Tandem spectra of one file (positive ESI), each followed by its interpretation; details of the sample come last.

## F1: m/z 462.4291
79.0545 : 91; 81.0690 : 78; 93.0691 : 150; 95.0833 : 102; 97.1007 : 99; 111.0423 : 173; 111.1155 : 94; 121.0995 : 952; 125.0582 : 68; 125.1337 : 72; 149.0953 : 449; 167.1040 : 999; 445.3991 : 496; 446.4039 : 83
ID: Mass differences fit NH3 to 445.3991. Small ions: 125.1337 C9H17+, 111.1155 C8H15+, 97.1007 C7H13+. No confident formula. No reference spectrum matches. Retention time: 1179 s.

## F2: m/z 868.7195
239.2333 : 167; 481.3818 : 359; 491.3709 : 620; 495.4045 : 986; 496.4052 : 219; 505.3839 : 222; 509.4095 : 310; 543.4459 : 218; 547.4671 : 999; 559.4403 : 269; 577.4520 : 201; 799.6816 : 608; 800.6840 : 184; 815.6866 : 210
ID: No confident formula. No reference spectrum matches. Retention time: 1190 s.

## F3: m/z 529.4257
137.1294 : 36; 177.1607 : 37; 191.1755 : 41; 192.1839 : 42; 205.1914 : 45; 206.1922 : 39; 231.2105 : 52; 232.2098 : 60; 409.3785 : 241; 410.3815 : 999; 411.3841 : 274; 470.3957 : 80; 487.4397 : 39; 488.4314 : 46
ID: Tentative composition C31H61O4S+. Retention time: 1176 s.

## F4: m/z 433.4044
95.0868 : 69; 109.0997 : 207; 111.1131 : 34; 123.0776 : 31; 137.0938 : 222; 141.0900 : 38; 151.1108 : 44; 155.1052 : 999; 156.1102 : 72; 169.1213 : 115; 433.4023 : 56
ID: Candidate ion formulas, none certain: C29H53O2+ (score 0.75, explains 64%). Assuming C29H53O2+: main product ions: 169.1213 C10H17O2+, 155.1052 C9H15O2+, 151.1108 C10H15O+, 109.0997 C8H13+, 95.0868 C7H11+. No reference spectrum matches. Retention time: 1196 s.

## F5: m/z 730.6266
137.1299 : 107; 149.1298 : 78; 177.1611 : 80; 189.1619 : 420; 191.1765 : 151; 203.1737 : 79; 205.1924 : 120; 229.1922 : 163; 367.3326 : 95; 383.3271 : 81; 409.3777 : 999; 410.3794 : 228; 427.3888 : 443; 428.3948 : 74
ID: Tentative composition C46H84NO5+. This scan alone may not settle the call. Confidence 0.64. Retention time: 1185 s.
Peaks:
427.3888 C30H51O+
409.3777 C30H49+
383.3271 C27H43O+
367.3326 C27H43+
229.1922 C17H25+
205.1924 C15H25+
189.1619 C14H21+

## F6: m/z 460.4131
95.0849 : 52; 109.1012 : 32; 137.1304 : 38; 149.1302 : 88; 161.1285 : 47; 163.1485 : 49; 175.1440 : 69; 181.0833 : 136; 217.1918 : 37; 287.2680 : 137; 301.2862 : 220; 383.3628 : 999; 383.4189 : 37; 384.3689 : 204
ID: Tentative composition C30H54NO2+. Confidence 0.75. Retention time: 1176 s.
Peaks:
383.3628 C28H47+ (C2H7NO2 lost)
301.2862 C22H37+
163.1485 C12H19+
95.0849 C7H11+
Candidates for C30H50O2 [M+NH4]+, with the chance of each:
Campesteryl acetate, CC(=O)OC1CCC2(C)C(=CCC3C2CCC2(C)C(C(C)CCC(C)C(C)C)CCC32)C1, p=0.09
CC(=O)OC1CCC2(C)C(CCC3=C4CCC(C(C)CCC(C)C(C)C)C4(C)CCC32)C1, p=0.06
CC(=O)OC1CCC2(C)C(=C1C)CCC1C2CCC2(C)C(C(C)CCCC(C)C)CCC12, p=0.05
other, p=0.80

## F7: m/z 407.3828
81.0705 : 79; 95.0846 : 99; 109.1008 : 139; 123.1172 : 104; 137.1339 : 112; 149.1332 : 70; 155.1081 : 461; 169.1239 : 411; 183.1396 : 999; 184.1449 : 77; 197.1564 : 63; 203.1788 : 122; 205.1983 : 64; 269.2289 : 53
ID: Small ions: 169.1239 C10H17O2+, 155.1081 C9H15O2+, 137.1339 C10H17+, 123.1172 C9H15+, 81.0705 C6H9+. No confident formula. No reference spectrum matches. Retention time: 1192 s.

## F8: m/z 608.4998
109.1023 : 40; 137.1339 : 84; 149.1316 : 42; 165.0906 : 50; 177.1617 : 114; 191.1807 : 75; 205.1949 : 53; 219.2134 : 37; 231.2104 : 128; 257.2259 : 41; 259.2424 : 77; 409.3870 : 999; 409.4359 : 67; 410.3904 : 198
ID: Tentative composition C40H66NO3+. Likely class: Prenol lipids. Confidence 0.82. Retention time: 1191 s.
Peaks:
409.4359 C28H57O+
259.2424 C19H31+
257.2259 C19H29+
231.2104 C17H27+
205.1949 C15H25+
191.1807 C14H23+
177.1617 C13H21+
165.0906 C10H13O2+
137.1339 C10H17+

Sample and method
Source: Euphorbia milii
MS platform: Maxis II q-TOF
Preparation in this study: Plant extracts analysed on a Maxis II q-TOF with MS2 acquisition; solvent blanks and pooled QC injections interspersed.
Title: Various plant parts
Accession: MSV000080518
